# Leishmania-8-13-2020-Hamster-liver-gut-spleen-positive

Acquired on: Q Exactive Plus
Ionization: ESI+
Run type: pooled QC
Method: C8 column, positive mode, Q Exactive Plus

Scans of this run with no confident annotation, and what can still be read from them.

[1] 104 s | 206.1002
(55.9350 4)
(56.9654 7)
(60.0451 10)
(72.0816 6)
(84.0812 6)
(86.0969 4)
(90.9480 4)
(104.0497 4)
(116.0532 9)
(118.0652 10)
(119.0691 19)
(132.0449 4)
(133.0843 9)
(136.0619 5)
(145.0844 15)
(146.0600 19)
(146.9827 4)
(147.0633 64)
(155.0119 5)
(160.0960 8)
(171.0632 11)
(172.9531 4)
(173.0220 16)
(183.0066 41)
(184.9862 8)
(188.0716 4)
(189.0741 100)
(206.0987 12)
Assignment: The ion is C11H13N2O2+. What was isolated is the M+1 isotope of that ion.

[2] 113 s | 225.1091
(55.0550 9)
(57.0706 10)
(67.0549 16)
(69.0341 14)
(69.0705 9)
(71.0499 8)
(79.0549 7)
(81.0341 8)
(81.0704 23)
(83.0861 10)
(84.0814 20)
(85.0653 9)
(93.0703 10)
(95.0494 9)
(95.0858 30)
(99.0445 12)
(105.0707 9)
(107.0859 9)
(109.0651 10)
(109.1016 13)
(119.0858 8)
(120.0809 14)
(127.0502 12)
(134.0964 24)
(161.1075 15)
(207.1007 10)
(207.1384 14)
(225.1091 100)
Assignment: Losses from the precursor: H2O to 207.1007. Small ions: 109.1016 C8H13+, 99.0445 C5H7O2+, 95.0858 C7H11+, 85.0653 C5H9O+, 83.0861 C6H11+, 81.0704 C6H9+, 71.0499 C4H7O+, 69.0705 C5H9+, 69.0341 C4H5O+, 67.0549 C5H7+, 57.0706 C4H9+, 55.0550 C4H7+.

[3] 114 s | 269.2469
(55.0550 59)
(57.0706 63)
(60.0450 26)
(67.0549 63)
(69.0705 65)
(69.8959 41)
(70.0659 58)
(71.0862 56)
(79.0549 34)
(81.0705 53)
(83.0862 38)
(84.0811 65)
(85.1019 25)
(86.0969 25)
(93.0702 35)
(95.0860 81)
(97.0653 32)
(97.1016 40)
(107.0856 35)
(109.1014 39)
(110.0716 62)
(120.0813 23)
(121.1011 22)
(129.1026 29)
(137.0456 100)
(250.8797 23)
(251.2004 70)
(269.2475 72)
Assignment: Small ions: 109.1014 C8H13+, 97.1016 C7H13+, 97.0653 C6H9O+, 95.0860 C7H11+, 85.1019 C6H13+, 83.0862 C6H11+, 81.0705 C6H9+, 71.0862 C5H11+, 69.0705 C5H9+, 67.0549 C5H7+, 60.0450 C2H6NO+, 57.0706 C4H9+, 55.0550 C4H7+.

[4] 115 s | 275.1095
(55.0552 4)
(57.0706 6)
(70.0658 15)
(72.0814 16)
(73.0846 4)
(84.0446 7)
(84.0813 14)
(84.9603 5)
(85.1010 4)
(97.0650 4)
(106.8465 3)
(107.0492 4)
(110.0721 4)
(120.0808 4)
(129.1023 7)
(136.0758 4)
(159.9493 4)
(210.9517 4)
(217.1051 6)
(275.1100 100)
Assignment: Small ions: 120.0808 C8H10N+, 85.1010 C6H13+, 72.0814 C4H10N+, 70.0658 C4H8N+, 57.0706 C4H9+, 55.0552 C4H7+.

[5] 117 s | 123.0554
(53.0393 1) C4H5+ (C2H2N2O lost)
(67.0548 1) C5H7+ (CN2O lost)
(79.0548 1)
(80.0500 16) C5H6N+ (HNCO lost)
(81.0704 1)
(95.0495 14)
(95.0858 1)
(96.0447 5) C5H6NO+ (HCN lost)
(105.0454 1)
(106.0293 1) C6H4NO+ (NH3 lost)
(123.0554 100) C6H7N2O+ precursor
Assignment: Tentatively Nicotinamide, NC(=O)c1cccnc1 (C6H6N2O, [M+H]+). Class: Pyridines and derivatives.
Structure candidates for C6H6N2O [M+H]+, most likely first: 62% Nicotinamide, NC(=O)c1cccnc1; 38% not listed

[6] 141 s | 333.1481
(56.0502 5) C3H6N+
(67.0548 10) C5H7+
(70.0658 9) C4H8N+
(79.0547 5) C6H7+
(84.0449 6) C4H6NO+
(86.0063 18) C3H4NS+
(86.0969 11) C5H12N+
(91.0545 8) C7H7+
(93.0702 10) C7H9+
(95.0857 7) C7H11+
(97.0111 12) C5H5S+
(109.1015 11) C8H13+
(116.0167 14) C4H6NOS+
(119.0855 7) C9H11+
(130.0501 6) C5H8NO3+
(137.0459 5)
(137.0962 13) C9H13O+
(154.1224 8) C9H16NO+
(162.0221 5) C5H8NO3S+
(169.0679 6) C9H13OS+
(177.0328 14) C5H9N2O3S+
(184.1329 7) C10H18NO2+
(212.1103 26) C11H18NOS+
(230.1203 12) C11H20NO2S+
(230.1391 11) C11H20NO4+
(240.1058 9) C12H18NO2S+ (C2H7NO3 lost)
(298.1103 8) C14H20NO4S+ (H2O + NH3 lost)
(333.1471 100) C14H25N2O5S+ precursor
Assignment: Ion formula probably C14H25N2O5S+.

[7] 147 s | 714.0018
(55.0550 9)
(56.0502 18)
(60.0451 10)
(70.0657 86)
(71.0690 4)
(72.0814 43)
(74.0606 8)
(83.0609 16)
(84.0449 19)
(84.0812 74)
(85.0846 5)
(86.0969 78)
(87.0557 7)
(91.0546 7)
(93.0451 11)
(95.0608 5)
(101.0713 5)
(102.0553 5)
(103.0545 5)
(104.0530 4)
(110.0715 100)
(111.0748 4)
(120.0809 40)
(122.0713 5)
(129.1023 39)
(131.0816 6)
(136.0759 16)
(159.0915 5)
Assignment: Small ions: 131.0816 C5H11N2O2+, 120.0809 C8H10N+, 110.0715 C5H8N3+, 103.0545 C8H7+, 102.0553 C4H8NO2+, 95.0608 C5H7N2+, 93.0451 C5H5N2+, 91.0546 C7H7+, 87.0557 C3H7N2O+, 86.0969 C5H12N+, 84.0812 C5H10N+, 84.0449 C4H6NO+, 83.0609 C4H7N2+, 74.0606 C3H8NO+, 72.0814 C4H10N+, 70.0657 C4H8N+, 60.0451 C2H6NO+, 56.0502 C3H6N+, 55.0550 C4H7+.

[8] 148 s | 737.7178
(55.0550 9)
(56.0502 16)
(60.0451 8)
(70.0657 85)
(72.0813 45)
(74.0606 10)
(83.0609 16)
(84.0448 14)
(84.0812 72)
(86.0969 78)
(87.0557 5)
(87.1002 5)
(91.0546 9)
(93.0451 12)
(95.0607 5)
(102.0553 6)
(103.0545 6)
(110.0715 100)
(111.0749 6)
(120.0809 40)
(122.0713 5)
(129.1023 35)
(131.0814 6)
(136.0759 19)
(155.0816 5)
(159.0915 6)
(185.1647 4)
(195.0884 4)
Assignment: Small ions: 159.0915 C10H11N2+, 131.0814 C5H11N2O2+, 120.0809 C8H10N+, 110.0715 C5H8N3+, 103.0545 C8H7+, 102.0553 C4H8NO2+, 95.0607 C5H7N2+, 93.0451 C5H5N2+, 91.0546 C7H7+, 87.0557 C3H7N2O+, 86.0969 C5H12N+, 84.0812 C5H10N+, 84.0448 C4H6NO+, 83.0609 C4H7N2+, 74.0606 C3H8NO+, 72.0813 C4H10N+, 70.0657 C4H8N+, 60.0451 C2H6NO+, 56.0502 C3H6N+, 55.0550 C4H7+.

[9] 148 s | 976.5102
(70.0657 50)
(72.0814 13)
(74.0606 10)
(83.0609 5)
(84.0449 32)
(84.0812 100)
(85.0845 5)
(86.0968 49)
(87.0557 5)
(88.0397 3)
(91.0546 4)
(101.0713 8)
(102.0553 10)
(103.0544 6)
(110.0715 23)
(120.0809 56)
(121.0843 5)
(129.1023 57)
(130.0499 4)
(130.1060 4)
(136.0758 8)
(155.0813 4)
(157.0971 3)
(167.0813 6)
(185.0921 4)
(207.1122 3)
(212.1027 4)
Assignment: Small ions: 120.0809 C8H10N+, 110.0715 C5H8N3+, 103.0544 C8H7+, 102.0553 C4H8NO2+, 101.0713 C4H9N2O+, 87.0557 C3H7N2O+, 86.0968 C5H12N+, 84.0812 C5H10N+, 84.0449 C4H6NO+, 83.0609 C4H7N2+, 74.0606 C3H8NO+, 72.0814 C4H10N+, 70.0657 C4H8N+.

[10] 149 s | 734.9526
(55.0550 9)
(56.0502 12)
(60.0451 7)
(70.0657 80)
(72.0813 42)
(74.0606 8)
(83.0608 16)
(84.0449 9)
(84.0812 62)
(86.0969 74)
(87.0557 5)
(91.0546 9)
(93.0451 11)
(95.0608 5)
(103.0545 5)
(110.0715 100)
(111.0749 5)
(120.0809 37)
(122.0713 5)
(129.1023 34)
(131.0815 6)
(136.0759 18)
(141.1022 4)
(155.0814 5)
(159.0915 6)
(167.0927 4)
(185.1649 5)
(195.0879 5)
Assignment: Small ions: 159.0915 C10H11N2+, 131.0815 C5H11N2O2+, 120.0809 C8H10N+, 110.0715 C5H8N3+, 103.0545 C8H7+, 93.0451 C5H5N2+, 91.0546 C7H7+, 86.0969 C5H12N+, 84.0812 C5H10N+, 84.0449 C4H6NO+, 83.0608 C4H7N2+, 74.0606 C3H8NO+, 72.0813 C4H10N+, 70.0657 C4H8N+, 60.0451 C2H6NO+, 56.0502 C3H6N+, 55.0550 C4H7+.

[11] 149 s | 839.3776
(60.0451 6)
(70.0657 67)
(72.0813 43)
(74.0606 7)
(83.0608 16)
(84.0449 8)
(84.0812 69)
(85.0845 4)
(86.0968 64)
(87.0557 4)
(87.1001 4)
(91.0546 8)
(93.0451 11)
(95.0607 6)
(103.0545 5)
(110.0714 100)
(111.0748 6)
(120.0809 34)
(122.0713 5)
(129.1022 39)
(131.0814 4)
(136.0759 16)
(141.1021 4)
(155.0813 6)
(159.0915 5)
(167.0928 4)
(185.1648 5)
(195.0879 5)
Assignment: Small ions: 159.0915 C10H11N2+, 120.0809 C8H10N+, 110.0714 C5H8N3+, 95.0607 C5H7N2+, 93.0451 C5H5N2+, 91.0546 C7H7+, 86.0968 C5H12N+, 84.0812 C5H10N+, 84.0449 C4H6NO+, 83.0608 C4H7N2+, 74.0606 C3H8NO+, 72.0813 C4H10N+, 70.0657 C4H8N+, 60.0451 C2H6NO+.

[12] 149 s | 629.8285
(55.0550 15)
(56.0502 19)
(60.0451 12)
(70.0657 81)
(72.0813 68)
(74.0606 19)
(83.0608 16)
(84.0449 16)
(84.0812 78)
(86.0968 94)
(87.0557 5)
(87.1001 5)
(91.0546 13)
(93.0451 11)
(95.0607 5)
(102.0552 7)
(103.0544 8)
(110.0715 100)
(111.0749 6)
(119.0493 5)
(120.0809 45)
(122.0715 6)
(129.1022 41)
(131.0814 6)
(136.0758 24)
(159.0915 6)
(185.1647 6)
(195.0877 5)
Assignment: Small ions: 159.0915 C10H11N2+, 131.0814 C5H11N2O2+, 122.0715 C6H8N3+, 120.0809 C8H10N+, 110.0715 C5H8N3+, 103.0544 C8H7+, 102.0552 C4H8NO2+, 95.0607 C5H7N2+, 93.0451 C5H5N2+, 91.0546 C7H7+, 87.0557 C3H7N2O+, 86.0968 C5H12N+, 84.0812 C5H10N+, 84.0449 C4H6NO+, 83.0608 C4H7N2+, 74.0606 C3H8NO+, 72.0813 C4H10N+, 70.0657 C4H8N+, 60.0451 C2H6NO+, 56.0502 C3H6N+, 55.0550 C4H7+.

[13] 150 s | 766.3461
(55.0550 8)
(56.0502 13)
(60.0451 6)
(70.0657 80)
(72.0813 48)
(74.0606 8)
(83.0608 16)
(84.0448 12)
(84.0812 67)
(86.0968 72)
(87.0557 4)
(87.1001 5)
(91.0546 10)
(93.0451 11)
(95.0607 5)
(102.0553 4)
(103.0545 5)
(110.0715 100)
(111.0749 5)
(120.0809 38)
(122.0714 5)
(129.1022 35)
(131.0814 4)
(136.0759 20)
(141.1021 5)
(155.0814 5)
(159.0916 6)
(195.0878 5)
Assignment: Small ions: 159.0916 C10H11N2+, 122.0714 C6H8N3+, 120.0809 C8H10N+, 110.0715 C5H8N3+, 103.0545 C8H7+, 95.0607 C5H7N2+, 93.0451 C5H5N2+, 91.0546 C7H7+, 86.0968 C5H12N+, 84.0812 C5H10N+, 84.0448 C4H6NO+, 83.0608 C4H7N2+, 74.0606 C3H8NO+, 72.0813 C4H10N+, 70.0657 C4H8N+, 60.0451 C2H6NO+, 56.0502 C3H6N+, 55.0550 C4H7+.

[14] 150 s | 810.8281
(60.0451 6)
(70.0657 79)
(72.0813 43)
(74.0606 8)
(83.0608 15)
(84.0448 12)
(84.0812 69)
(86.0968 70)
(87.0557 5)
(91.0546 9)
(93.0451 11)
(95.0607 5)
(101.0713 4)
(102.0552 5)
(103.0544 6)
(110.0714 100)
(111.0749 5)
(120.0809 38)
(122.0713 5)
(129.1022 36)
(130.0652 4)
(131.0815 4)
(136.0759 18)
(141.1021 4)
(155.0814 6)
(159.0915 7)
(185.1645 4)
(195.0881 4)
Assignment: Small ions: 159.0915 C10H11N2+, 120.0809 C8H10N+, 110.0714 C5H8N3+, 103.0544 C8H7+, 102.0552 C4H8NO2+, 93.0451 C5H5N2+, 91.0546 C7H7+, 86.0968 C5H12N+, 84.0812 C5H10N+, 84.0448 C4H6NO+, 83.0608 C4H7N2+, 74.0606 C3H8NO+, 72.0813 C4H10N+, 70.0657 C4H8N+, 60.0451 C2H6NO+.

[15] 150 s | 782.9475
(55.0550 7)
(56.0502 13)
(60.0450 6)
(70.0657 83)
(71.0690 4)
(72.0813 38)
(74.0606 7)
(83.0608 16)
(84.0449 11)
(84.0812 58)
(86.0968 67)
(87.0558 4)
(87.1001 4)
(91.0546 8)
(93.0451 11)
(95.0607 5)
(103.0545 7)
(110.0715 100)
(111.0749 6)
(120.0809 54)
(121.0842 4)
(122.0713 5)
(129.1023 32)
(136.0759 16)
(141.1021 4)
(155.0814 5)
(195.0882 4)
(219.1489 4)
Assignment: Small ions: 120.0809 C8H10N+, 110.0715 C5H8N3+, 103.0545 C8H7+, 95.0607 C5H7N2+, 93.0451 C5H5N2+, 91.0546 C7H7+, 86.0968 C5H12N+, 84.0812 C5H10N+, 84.0449 C4H6NO+, 83.0608 C4H7N2+, 74.0606 C3H8NO+, 72.0813 C4H10N+, 70.0657 C4H8N+, 60.0450 C2H6NO+, 56.0502 C3H6N+, 55.0550 C4H7+.

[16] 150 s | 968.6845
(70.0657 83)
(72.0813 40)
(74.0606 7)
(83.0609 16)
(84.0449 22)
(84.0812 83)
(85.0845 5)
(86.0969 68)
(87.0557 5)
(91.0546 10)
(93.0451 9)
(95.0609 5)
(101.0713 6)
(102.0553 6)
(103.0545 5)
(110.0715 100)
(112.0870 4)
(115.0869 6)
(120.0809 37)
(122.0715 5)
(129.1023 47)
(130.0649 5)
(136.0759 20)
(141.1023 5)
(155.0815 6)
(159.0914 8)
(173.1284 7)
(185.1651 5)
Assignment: Small ions: 159.0914 C10H11N2+, 122.0715 C6H8N3+, 120.0809 C8H10N+, 115.0869 C5H11N2O+, 110.0715 C5H8N3+, 102.0553 C4H8NO2+, 101.0713 C4H9N2O+, 93.0451 C5H5N2+, 91.0546 C7H7+, 86.0969 C5H12N+, 84.0812 C5H10N+, 84.0449 C4H6NO+, 83.0609 C4H7N2+, 74.0606 C3H8NO+, 72.0813 C4H10N+, 70.0657 C4H8N+.

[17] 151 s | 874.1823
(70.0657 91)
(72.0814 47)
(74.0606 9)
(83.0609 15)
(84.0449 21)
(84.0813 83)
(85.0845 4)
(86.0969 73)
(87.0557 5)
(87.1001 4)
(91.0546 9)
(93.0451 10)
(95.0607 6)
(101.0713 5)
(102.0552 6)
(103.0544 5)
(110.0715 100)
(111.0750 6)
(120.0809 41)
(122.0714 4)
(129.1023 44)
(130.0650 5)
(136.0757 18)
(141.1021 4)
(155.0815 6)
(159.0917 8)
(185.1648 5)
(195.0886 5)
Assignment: Small ions: 159.0917 C10H11N2+, 130.0650 C9H8N+, 120.0809 C8H10N+, 110.0715 C5H8N3+, 103.0544 C8H7+, 102.0552 C4H8NO2+, 101.0713 C4H9N2O+, 95.0607 C5H7N2+, 93.0451 C5H5N2+, 91.0546 C7H7+, 87.0557 C3H7N2O+, 86.0969 C5H12N+, 84.0813 C5H10N+, 84.0449 C4H6NO+, 83.0609 C4H7N2+, 74.0606 C3H8NO+, 72.0814 C4H10N+, 70.0657 C4H8N+.

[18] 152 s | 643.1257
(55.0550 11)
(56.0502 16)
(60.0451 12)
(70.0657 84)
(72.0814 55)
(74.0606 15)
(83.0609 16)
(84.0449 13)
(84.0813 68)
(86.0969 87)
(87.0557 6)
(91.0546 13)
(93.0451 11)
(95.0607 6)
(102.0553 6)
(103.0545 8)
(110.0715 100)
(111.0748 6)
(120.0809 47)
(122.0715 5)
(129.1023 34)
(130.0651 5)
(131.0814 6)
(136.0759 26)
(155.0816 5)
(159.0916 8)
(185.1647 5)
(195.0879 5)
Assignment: Small ions: 159.0916 C10H11N2+, 131.0814 C5H11N2O2+, 120.0809 C8H10N+, 110.0715 C5H8N3+, 103.0545 C8H7+, 102.0553 C4H8NO2+, 95.0607 C5H7N2+, 93.0451 C5H5N2+, 91.0546 C7H7+, 87.0557 C3H7N2O+, 86.0969 C5H12N+, 84.0813 C5H10N+, 84.0449 C4H6NO+, 83.0609 C4H7N2+, 74.0606 C3H8NO+, 72.0814 C4H10N+, 70.0657 C4H8N+, 60.0451 C2H6NO+, 56.0502 C3H6N+, 55.0550 C4H7+.

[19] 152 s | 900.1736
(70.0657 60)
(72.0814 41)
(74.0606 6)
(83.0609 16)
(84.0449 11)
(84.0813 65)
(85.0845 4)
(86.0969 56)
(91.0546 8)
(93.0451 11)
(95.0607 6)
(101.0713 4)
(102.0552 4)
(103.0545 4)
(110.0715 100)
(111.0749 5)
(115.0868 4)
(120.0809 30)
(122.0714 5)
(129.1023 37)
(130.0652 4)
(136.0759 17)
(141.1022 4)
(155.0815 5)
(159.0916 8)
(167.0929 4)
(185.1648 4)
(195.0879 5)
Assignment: Small ions: 159.0916 C10H11N2+, 120.0809 C8H10N+, 110.0715 C5H8N3+, 95.0607 C5H7N2+, 93.0451 C5H5N2+, 91.0546 C7H7+, 86.0969 C5H12N+, 84.0813 C5H10N+, 84.0449 C4H6NO+, 83.0609 C4H7N2+, 74.0606 C3H8NO+, 72.0814 C4H10N+, 70.0657 C4H8N+.
